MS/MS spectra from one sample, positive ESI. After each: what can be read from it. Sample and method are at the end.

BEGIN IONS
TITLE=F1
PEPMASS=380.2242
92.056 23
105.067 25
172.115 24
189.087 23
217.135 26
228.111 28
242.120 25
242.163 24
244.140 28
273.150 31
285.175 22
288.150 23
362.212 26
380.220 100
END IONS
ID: [M+H]+ of C24H29NO3; best candidate, uncertain: donepezil, COc1cc2c(cc1OC)C(=O)C(CC1CCN(Cc3ccccc3)CC1)C2. Some main peaks are unassigned, so the spectrum may be mixed. Eluted at 3.9 min.

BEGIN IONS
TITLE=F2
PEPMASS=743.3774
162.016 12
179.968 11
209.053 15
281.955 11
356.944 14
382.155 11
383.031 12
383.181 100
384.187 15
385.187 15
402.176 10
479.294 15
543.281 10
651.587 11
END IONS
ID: Ion formula probably C42H56NaO10+. A better scan would help confirm this. (p = 0.79). Eluted at 3.9 min.

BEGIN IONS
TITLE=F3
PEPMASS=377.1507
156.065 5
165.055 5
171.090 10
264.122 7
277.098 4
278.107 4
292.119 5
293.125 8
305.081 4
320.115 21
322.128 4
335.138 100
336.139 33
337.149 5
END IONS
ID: [M+H]+ of C22H20N2O4; best candidate, uncertain: CCc1cc2c(=O)c(-c3nc4ccccc4n3C)c(C)oc2cc1OC(C)=O. (p = 0.59). Eluted at 4.1 min.
Chance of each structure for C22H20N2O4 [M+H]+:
  CCc1cc2c(=O)c(-c3nc4ccccc4n3C)c(C)oc2cc1OC(C)=O: 0.59
  other: 0.41
Fragment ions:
  335.138 C20H19N2O3+ loss of C2H2O
  305.081 C19H13O4+ loss of C3H8N2
  293.125 C18H17N2O2+ loss of C4H4O2
  277.098 C17H13N2O2+ loss of C5H8O2
  171.090 C11H11N2+
  165.055 C9H9O3+
  156.065 C7H10NO3+

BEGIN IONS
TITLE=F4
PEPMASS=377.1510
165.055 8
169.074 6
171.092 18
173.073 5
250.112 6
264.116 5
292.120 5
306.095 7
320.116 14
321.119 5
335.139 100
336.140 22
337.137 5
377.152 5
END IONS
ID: Likely CCc1cc2c(=O)c(-c3nc4ccccc4n3C)c(C)oc2cc1OC(C)=O (C22H20N2O4, [M+H]+). Likely class: Benzopyrans. (p = 0.83). Eluted at 4.1 min.
Chance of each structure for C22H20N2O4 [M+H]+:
  CCc1cc2c(=O)c(-c3nc4ccccc4n3C)c(C)oc2cc1OC(C)=O: 0.83
  other: 0.17
Fragment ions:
  377.152 C22H21N2O4+ precursor
  335.139 C20H19N2O3+ loss of C2H2O
  171.092 C11H11N2+
  169.074 C11H9N2+
  165.055 C9H9O3+

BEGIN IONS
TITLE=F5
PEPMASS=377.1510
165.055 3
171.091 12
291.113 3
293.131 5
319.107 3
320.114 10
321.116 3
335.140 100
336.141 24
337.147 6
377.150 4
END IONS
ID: [M+H]+ of C22H20N2O4; a weak lead is CCc1cc2c(=O)c(-c3nc4ccccc4n3C)c(C)oc2cc1OC(C)=O or something close to it. Likely class: Benzopyrans. (p = 0.51). Eluted at 4.1 min.
Chance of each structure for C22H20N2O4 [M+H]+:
  CCc1cc2c(=O)c(-c3nc4ccccc4n3C)c(C)oc2cc1OC(C)=O: 0.24
  other: 0.76
Fragment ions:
  377.150 C22H21N2O4+ precursor
  335.140 C20H19N2O3+ loss of C2H2O
  171.091 C11H11N2+

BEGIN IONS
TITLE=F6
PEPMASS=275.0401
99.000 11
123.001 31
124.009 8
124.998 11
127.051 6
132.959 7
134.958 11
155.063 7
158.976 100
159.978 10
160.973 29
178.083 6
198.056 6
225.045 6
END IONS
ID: Ion formula probably C16H13Cl2+. (p = 0.65). Eluted at 4.3 min.
Fragment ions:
  225.045 C15H10Cl+ loss of CH3Cl
  158.976 C7H5Cl2+ loss of C9H8
  132.959 C5H3Cl2+ loss of C11H10
  123.001 C7H4Cl+ loss of C9H9Cl
  99.000 C5H4Cl+ loss of C11H9Cl

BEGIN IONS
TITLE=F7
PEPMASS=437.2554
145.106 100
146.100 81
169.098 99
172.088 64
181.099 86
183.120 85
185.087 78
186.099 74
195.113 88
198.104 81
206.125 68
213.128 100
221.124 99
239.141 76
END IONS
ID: Ion formula probably C28H34N2NaO+. Another ion of the same compound would help confirm this. Some main peaks are unassigned, so the spectrum may be mixed. Eluted at 4.3 min.

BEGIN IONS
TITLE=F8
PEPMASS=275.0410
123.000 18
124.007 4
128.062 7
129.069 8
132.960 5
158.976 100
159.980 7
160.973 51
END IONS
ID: Ion formula probably C16H13Cl2+. (p = 0.65). Eluted at 4.4 min.
Fragment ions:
  158.976 C7H5Cl2+ loss of C9H8
  132.960 C5H3Cl2+ loss of C11H10
  129.069 C10H9+ loss of C6H4Cl2
  123.000 C7H4Cl+ loss of C9H9Cl

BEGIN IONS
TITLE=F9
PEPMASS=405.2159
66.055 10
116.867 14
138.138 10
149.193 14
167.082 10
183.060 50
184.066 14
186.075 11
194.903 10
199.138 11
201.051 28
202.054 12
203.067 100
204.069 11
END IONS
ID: [M+H]+ of C26H26F2N2; best candidate, uncertain: flunarizine, Fc1ccc(C(c2ccc(F)cc2)N2CCN(CC=Cc3ccccc3)CC2)cc1. Likely class: Benzene and substituted derivatives. (p = 0.61). Eluted at 4.5 min.
Chance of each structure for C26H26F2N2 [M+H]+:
  flunarizine, Fc1ccc(C(c2ccc(F)cc2)N2CCN(CC=Cc3ccccc3)CC2)cc1: 0.61
  other: 0.39
Fragment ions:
  203.067 C13H9F2+
  201.051 C13H7F2+
  183.060 C13H8F+

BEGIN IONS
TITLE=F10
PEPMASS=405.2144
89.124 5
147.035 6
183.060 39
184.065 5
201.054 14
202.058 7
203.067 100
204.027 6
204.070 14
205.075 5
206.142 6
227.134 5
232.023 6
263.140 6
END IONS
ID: [M+H]+ of C26H26F2N2; best candidate, uncertain: flunarizine, Fc1ccc(C(c2ccc(F)cc2)N2CCN(CC=Cc3ccccc3)CC2)cc1. Likely class: Benzene and substituted derivatives. A better scan would help confirm this. (p = 0.57). Eluted at 4.5 min.
Chance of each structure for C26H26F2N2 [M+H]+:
  flunarizine, Fc1ccc(C(c2ccc(F)cc2)N2CCN(CC=Cc3ccccc3)CC2)cc1: 0.57
  other: 0.43
Fragment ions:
  227.134 C12H17F2N2+ loss of C14H10
  203.067 C13H9F2+
  183.060 C13H8F+
  147.035 C8H4FN2+

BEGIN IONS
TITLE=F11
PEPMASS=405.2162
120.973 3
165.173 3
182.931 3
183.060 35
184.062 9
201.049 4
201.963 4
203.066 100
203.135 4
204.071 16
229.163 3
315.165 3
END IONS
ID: [M+H]+ of C26H26F2N2; best candidate, uncertain: flunarizine, Fc1ccc(C(c2ccc(F)cc2)N2CCN(CC=Cc3ccccc3)CC2)cc1. (p = 0.65). Eluted at 4.6 min.
Chance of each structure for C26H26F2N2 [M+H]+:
  flunarizine, Fc1ccc(C(c2ccc(F)cc2)N2CCN(CC=Cc3ccccc3)CC2)cc1: 0.65
  other: 0.35
Fragment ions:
  203.135 C10H17F2N2+
  203.066 C13H9F2+
  201.049 C13H7F2+
  183.060 C13H8F+

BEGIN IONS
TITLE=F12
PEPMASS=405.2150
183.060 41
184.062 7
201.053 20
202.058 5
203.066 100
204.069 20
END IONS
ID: [M+H]+ of C26H26F2N2; best candidate, uncertain: flunarizine, Fc1ccc(C(c2ccc(F)cc2)N2CCN(CC=Cc3ccccc3)CC2)cc1. Likely class: Benzene and substituted derivatives. (p = 0.67). Eluted at 4.6 min.
Chance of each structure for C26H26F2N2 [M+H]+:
  flunarizine, Fc1ccc(C(c2ccc(F)cc2)N2CCN(CC=Cc3ccccc3)CC2)cc1: 0.67
  other: 0.33
Fragment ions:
  203.066 C13H9F2+
  183.060 C13H8F+

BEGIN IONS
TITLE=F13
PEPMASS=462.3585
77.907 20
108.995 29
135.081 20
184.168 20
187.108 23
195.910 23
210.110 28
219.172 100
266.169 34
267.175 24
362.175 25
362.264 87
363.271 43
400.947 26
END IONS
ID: Ion formula probably C28H48NO4+. Some main peaks are unassigned, so the spectrum may be mixed. Eluted at 4.8 min.

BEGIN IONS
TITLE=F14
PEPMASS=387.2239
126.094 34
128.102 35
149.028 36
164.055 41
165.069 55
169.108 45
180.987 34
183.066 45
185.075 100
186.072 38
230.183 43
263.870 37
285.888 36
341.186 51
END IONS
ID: The ion is C26H28FN2+. A better scan would help confirm this. Some main peaks are unassigned, so the spectrum may be mixed. Eluted at 4.8 min.

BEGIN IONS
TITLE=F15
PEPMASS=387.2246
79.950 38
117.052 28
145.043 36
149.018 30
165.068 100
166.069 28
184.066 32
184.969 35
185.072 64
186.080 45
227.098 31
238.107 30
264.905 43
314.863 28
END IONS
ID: The ion is C26H28FN2+. A better scan would help confirm this. Some main peaks are unassigned, so the spectrum may be mixed. Eluted at 4.8 min.

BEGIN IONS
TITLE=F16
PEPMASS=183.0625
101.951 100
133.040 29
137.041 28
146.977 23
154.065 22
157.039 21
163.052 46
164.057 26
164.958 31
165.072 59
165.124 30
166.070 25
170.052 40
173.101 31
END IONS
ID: Ion formula probably C13H8F+. Possibly formed in the source. Some main peaks are unassigned, so the spectrum may be mixed. Eluted at 4.8 min.

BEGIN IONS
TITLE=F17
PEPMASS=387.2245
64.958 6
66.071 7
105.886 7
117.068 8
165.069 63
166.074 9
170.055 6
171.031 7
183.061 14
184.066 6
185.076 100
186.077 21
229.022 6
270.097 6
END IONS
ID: Likely Fc1ccc(C(c2ccccc2)N2CCN(CC=Cc3ccccc3)CC2)cc1 (C26H27FN2, [M+H]+). Likely class: Benzene and substituted derivatives. (p = 0.81). Eluted at 4.8 min.
Chance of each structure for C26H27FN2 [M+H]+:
  Fc1ccc(C(c2ccccc2)N2CCN(CC=Cc3ccccc3)CC2)cc1: 0.81
  other: 0.19
Fragment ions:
  185.076 C13H10F+ (piece *C(c1ccccc1)c1ccc(F)cc1)
  183.061 C13H8F+
  165.069 C13H9+

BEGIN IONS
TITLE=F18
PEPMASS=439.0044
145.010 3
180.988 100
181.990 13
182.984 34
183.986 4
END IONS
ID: Likely inorganic or metal-containing ion. (p = 0.80). Eluted at 5.0 min.

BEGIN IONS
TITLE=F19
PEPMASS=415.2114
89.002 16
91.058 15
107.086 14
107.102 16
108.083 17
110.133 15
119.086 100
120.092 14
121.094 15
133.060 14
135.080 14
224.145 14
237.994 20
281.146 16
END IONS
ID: Ion formula probably C24H31O6+. Some main peaks are unassigned, so the spectrum may be mixed. Eluted at 5.2 min.

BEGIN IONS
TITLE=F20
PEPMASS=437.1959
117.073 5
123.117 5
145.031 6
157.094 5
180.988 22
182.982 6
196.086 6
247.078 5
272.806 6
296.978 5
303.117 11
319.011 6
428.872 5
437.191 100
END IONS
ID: Ion formula probably C24H30NaO6+. Another ion of the same compound would help confirm this. Eluted at 5.2 min.

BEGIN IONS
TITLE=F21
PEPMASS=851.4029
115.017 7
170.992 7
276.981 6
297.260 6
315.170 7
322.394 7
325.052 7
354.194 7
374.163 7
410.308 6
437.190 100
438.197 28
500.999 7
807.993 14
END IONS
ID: Ion formula probably C48H60NaO12+. A better scan would help confirm this. (p = 0.77). Eluted at 5.3 min.
Chance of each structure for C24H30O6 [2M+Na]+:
  Eplerenone, COC(=O)C1CC2=CC(=O)CCC2(C)C23OC2CC2(C)C(CCC24CCC(=O)O4)C13: 0.30
  other: 0.70
Fragment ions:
  297.260 C22H33+

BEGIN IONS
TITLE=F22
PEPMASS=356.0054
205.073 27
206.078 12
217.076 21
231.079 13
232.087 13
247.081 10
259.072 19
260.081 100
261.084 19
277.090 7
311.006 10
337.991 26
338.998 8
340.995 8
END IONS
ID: Ion C16H11BrN3O2+, likely [M+H]+ of C16H10BrN3O2; structure open. (p = 0.87). Eluted at 5.4 min.
Chance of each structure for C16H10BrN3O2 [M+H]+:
  6-bromoindirubin-3'-oxime, ON=C1C(=C2C(O)=Nc3cc(Br)ccc32)Nc2ccccc21: 0.18
  other: 0.82
Fragment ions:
  337.991 C16H9BrN3O+ loss of H2O
  260.081 C16H10N3O+ loss of HBrO
  232.087 C15H10N3+ loss of CHBrO2
  217.076 C15H9N2+ loss of CH2BrNO2
  205.073 C14H9N2+ loss of C2H2BrNO2

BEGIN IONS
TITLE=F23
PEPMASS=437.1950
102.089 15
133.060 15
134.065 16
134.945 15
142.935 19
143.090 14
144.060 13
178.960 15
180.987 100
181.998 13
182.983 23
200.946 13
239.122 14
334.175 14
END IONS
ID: Ion formula probably C24H30NaO6+. Another ion of the same compound would help confirm this. Some main peaks are unassigned, so the spectrum may be mixed. Eluted at 5.5 min.

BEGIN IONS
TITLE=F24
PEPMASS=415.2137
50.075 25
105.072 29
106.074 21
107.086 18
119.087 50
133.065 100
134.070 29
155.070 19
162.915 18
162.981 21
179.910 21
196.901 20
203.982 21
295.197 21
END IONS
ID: Ion formula probably C22H32NaO6+. A better scan would help confirm this. Eluted at 5.5 min.

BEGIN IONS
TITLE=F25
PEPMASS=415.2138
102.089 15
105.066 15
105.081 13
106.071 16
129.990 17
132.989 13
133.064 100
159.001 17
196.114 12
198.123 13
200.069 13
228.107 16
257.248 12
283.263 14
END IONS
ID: Ion formula probably C24H31O6+. A better scan would help confirm this. Some main peaks are unassigned, so the spectrum may be mixed. Eluted at 5.7 min.

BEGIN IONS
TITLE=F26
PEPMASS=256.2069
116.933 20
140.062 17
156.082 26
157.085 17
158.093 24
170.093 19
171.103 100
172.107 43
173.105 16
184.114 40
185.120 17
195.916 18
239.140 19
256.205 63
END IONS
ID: Ion formula probably C18H26N+. Some main peaks are unassigned, so the spectrum may be mixed. Eluted at 5.8 min.

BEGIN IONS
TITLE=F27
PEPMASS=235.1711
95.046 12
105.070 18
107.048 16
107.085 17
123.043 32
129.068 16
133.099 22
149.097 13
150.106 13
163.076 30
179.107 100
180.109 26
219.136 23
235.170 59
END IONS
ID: Ion C15H23O2+, likely [M+H]+ of C15H22O2; structure open. (p = 0.78). Eluted at 5.9 min.
Fragment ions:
  235.170 C15H23O2+ precursor
  219.136 C14H19O2+ loss of CH4
  179.107 C11H15O2+ loss of C4H8
  163.076 C10H11O2+ loss of C5H12
  149.097 C10H13O+ loss of C5H10O
  133.099 C10H13+ loss of C5H10O2
  129.068 C10H9+ loss of C5H14O2
  123.043 C7H7O2+ loss of C8H16
  107.085 C8H11+ loss of C7H12O2
  107.048 C7H7O+ loss of C8H16O
  105.070 C8H9+ loss of C7H14O2

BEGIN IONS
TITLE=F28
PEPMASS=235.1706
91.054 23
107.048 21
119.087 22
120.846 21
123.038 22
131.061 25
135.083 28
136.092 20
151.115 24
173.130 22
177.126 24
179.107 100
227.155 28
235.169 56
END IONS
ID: Ion formula probably C15H23O2+. Some main peaks are unassigned, so the spectrum may be mixed. Eluted at 5.9 min.

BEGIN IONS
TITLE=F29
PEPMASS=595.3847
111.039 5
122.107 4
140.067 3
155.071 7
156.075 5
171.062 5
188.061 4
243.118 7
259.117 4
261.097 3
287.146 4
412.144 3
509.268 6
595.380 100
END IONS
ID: Ion formula probably C33H55O9+. A better scan would help confirm this. Eluted at 6.2 min.

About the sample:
MS platform: maXis
Preparation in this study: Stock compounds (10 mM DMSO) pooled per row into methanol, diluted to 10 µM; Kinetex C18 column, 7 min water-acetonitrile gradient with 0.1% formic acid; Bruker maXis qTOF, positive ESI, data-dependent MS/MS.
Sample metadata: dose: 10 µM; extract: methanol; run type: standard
Dataset: NIH Pharmacologically Active Library
MassIVE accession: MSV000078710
